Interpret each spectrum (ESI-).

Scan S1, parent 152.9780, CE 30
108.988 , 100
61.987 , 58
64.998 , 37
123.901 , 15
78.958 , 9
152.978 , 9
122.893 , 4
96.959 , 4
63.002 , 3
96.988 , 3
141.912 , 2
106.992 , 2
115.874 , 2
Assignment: Reads as inorganic or metal-containing ion. (p = 0.80). Eluted at 123 s.

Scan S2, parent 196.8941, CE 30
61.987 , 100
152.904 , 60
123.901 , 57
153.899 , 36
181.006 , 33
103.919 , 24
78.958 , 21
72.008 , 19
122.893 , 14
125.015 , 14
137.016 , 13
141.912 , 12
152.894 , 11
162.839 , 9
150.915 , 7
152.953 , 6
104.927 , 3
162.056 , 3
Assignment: Reads as inorganic or metal-containing ion. (p = 0.80). Eluted at 124 s.

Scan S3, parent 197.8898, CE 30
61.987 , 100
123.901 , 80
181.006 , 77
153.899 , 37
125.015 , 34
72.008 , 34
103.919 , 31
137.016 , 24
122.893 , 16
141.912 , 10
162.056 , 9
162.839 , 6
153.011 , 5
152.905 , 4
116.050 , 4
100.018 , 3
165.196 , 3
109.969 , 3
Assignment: Reads as inorganic or metal-containing ion. This scan alone may not settle the call. (p = 0.78) The spectrum may be mixed. Eluted at 124 s.

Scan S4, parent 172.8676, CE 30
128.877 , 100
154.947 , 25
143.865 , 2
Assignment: Reads as inorganic or metal-containing ion. This scan alone may not settle the call. (p = 0.78). Eluted at 125 s.

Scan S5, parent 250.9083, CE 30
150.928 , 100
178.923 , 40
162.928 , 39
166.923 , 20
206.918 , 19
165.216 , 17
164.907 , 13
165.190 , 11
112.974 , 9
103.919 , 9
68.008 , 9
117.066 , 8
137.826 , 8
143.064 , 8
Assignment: Reads as inorganic or metal-containing ion. (p = 0.80). Eluted at 128 s.

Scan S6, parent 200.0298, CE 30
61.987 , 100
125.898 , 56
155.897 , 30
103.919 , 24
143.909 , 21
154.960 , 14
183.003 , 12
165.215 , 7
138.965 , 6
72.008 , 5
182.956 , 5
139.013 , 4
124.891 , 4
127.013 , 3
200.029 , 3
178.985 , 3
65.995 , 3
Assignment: Ion formula C9H9ClNO2-; adduct and structure open. What was isolated is the M+2 isotope of that ion. The spectrum may be mixed. Eluted at 129 s.

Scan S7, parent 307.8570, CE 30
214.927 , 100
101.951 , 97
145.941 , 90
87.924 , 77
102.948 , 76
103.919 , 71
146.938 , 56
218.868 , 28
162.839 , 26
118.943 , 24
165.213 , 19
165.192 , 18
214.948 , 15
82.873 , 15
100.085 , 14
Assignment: Reads as inorganic or metal-containing ion. (p = 0.80). Eluted at 129 s.

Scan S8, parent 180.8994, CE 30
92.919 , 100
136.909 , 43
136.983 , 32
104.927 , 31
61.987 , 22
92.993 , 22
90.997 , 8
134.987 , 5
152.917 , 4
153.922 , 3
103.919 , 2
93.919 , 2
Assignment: Reads as inorganic or metal-containing ion. (p = 0.80) The spectrum may be mixed. Eluted at 130 s.

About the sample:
Source: Homo sapiens
Instrument: Thermo Q Exactive Orbitrap
Treatment: normoxia (control)
Material: cultured cells
Time: 24 h
Strain: 5637 bladder cancer cell line
Method: negative mode, reversed phase
Sample metadata: sample source: 5637 cells
Dataset: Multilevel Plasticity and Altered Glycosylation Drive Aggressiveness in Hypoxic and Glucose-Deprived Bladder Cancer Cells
